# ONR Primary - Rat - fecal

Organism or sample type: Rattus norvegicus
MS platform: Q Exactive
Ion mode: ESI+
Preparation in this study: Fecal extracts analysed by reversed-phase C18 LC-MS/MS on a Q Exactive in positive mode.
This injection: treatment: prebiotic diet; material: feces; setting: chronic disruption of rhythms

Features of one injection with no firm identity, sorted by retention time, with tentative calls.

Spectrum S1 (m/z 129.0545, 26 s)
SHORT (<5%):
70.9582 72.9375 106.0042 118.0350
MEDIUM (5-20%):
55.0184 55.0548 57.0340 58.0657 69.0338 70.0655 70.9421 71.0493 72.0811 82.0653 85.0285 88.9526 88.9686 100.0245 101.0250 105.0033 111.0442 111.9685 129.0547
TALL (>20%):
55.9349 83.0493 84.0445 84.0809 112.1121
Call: Losses from the precursor: CH2O2 to 83.0493, C2H4O2 to 69.0338, C2H2O3 to 55.0548. Fragments with one fitting formula: 111.0442 C6H7O2+, 85.0285 C4H5O2+, 84.0445 C4H6NO+, 83.0493 C5H7O+, 71.0493 C4H7O+, 69.0338 C4H5O+, 57.0340 C3H5O+, 55.0548 C4H7+, 55.0184 C3H3O+.

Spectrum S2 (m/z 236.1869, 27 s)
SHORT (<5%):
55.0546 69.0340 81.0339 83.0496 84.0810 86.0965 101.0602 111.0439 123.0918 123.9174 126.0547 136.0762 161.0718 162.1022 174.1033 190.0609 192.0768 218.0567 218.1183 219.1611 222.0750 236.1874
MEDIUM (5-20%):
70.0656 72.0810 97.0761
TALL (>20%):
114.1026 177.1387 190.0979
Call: Best ion formula, uncertain: C12H22N5+.
Peak assignments: 70.0656 C4H8N+; 72.0810 C4H10N+; 84.0810 C5H10N+; 97.0761 C5H9N2+; 114.1026 C5H12N3+; 162.1022 C9H12N3+; 177.1387 C11H17N2+; 236.1874 C12H22N5+ precursor

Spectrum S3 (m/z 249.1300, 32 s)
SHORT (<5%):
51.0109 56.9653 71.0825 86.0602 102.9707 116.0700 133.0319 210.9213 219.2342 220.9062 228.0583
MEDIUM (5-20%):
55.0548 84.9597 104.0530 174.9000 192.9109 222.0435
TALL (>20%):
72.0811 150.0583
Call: Fragments with one fitting formula: 55.0548 C4H7+.

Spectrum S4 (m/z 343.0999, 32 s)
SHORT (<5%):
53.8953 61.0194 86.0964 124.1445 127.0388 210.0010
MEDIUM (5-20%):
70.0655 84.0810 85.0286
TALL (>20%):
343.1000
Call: Fragments with one fitting formula: 86.0964 C5H12N+, 85.0286 C4H5O2+, 84.0810 C5H10N+, 70.0655 C4H8N+.

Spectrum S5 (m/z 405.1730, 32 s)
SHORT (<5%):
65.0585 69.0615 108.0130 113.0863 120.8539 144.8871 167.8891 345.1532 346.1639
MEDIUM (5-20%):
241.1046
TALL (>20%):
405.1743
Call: Formula candidates: C16H30NaO10+ (score 0.28, explains 54%). Losses from the precursor: C2H4O2 to 345.1532.

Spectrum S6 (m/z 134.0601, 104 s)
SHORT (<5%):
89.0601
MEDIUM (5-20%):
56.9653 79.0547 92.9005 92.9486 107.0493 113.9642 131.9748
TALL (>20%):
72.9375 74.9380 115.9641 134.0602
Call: Composition C8H8NO+; not identified further. A better scan would help confirm this. Some main peaks are unassigned, so the spectrum may be mixed.

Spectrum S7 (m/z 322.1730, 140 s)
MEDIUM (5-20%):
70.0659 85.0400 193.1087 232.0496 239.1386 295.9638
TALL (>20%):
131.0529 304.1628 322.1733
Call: Losses from the precursor: H2O to 304.1628. Fragments with one fitting formula: 85.0400 C3H5N2O+, 70.0659 C4H8N+.

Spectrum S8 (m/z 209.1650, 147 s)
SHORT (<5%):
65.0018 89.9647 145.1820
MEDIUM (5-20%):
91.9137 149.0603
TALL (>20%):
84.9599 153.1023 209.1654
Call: Best ion formula, uncertain: C12H21N2O+. A better scan would help confirm this.

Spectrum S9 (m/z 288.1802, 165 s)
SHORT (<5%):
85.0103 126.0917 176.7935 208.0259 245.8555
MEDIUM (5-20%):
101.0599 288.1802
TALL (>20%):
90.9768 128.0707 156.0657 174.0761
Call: C14H26NO5+; most likely C14H25NO5 as [M+H]+. No structure assigned.
Peak assignments: 101.0599 C5H9O2+; 128.0707 C6H10NO2+; 156.0657 C7H10NO3+; 174.0761 C7H12NO4+; 288.1802 C14H26NO5+ precursor

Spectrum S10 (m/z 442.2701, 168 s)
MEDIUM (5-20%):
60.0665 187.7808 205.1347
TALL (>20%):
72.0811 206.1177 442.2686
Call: Best ion formula, uncertain: C25H36N3O4+.
Peak assignments: 72.0811 C4H10N+; 205.1347 C12H17N2O+; 206.1177 C12H16NO2+; 442.2686 C25H36N3O4+ precursor

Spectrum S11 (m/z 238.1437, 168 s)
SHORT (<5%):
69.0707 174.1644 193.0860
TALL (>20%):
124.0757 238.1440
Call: C13H20NO3+; most likely C13H19NO3 as [M+H]+. No structure assigned.
Peak assignments: 124.0757 C7H10NO+; 193.0860 C11H13O3+; 238.1440 C13H20NO3+ precursor

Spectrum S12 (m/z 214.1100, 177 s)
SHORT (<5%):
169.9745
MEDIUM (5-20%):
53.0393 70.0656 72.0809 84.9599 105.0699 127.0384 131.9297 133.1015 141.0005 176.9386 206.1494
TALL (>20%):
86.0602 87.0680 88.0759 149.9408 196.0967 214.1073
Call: C10H16NO4+; most likely C10H15NO4 as [M+H]+. No structure assigned.
Peak assignments: 53.0393 C4H5+; 70.0656 C4H8N+; 72.0809 C4H10N+; 86.0602 C4H8NO+; 88.0759 C4H10NO+; 105.0699 C8H9+; 127.0384 C6H7O3+; 196.0967 C10H14NO3+; 214.1073 C10H16NO4+ precursor

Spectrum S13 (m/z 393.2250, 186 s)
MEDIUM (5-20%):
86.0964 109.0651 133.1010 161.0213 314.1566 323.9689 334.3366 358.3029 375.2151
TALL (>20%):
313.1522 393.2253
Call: Best ion formula, uncertain: C20H34NaO6+. A better scan would help confirm this. Some main peaks are unassigned, so the spectrum may be mixed.

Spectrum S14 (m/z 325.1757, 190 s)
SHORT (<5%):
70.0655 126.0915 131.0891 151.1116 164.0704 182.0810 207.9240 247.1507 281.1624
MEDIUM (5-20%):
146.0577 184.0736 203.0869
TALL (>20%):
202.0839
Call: Best ion formula, uncertain: C19H26NaO3+. Another ion of the same compound would help confirm this. Some main peaks are unassigned, so the spectrum may be mixed.

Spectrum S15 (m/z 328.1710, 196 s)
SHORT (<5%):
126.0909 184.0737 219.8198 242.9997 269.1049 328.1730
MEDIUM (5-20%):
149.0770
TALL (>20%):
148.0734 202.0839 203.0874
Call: Best ion formula, uncertain: C17H24N2NaO3+. What was isolated is the M+1 isotope of that ion.

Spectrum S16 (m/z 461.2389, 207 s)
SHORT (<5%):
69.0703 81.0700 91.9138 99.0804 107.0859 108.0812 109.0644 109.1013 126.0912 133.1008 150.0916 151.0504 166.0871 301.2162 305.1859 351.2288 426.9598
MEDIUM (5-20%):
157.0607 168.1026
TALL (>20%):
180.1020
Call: Formula candidates: C23H33N4O6+ (score 0.21, explains 93%). Fragments with one fitting formula: 168.1026 C9H14NO2+, 157.0607 C6H9N2O3+.

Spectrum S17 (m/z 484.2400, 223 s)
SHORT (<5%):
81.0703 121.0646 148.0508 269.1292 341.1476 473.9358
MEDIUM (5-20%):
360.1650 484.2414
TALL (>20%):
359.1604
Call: Unassigned.

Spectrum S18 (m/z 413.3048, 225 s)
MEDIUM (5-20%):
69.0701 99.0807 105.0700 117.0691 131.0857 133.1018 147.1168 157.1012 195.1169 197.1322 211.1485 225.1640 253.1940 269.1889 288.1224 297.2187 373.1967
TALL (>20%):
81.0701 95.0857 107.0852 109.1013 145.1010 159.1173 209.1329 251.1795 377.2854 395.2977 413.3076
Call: C27H41O3+; most likely C27H44O5 as [M+H-2H2O]+. No structure assigned. Class: Steroids and steroid derivatives.
Peak assignments: 69.0701 C5H9+; 81.0701 C6H9+; 95.0857 C7H11+; 99.0807 C6H11O+; 105.0700 C8H9+; 107.0852 C8H11+; 109.1013 C8H13+; 117.0691 C9H9+; 131.0857 C10H11+; 133.1018 C10H13+; 145.1010 C11H13+; 147.1168 C11H15+; 157.1012 C12H13+; 159.1173 C12H15+; 195.1169 C15H15+; 197.1322 C15H17+; 209.1329 C16H17+; 211.1485 C16H19+; 225.1640 C17H21+; 251.1795 C19H23+; 253.1940 C19H25+; 269.1889 C19H25O+; 377.2854 C27H37O+; 413.3076 C27H41O3+ precursor

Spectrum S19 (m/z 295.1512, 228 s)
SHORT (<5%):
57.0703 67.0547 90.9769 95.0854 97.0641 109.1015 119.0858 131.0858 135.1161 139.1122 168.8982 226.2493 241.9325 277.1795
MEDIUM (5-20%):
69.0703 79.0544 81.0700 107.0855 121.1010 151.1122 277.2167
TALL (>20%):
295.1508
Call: Fragments with one fitting formula: 151.1122 C10H15O+, 139.1122 C9H15O+, 131.0858 C10H11+, 121.1010 C9H13+, 119.0858 C9H11+, 109.1015 C8H13+, 107.0855 C8H11+, 95.0854 C7H11+, 81.0700 C6H9+, 79.0544 C6H7+, 69.0703 C5H9+, 67.0547 C5H7+, 57.0703 C4H9+.
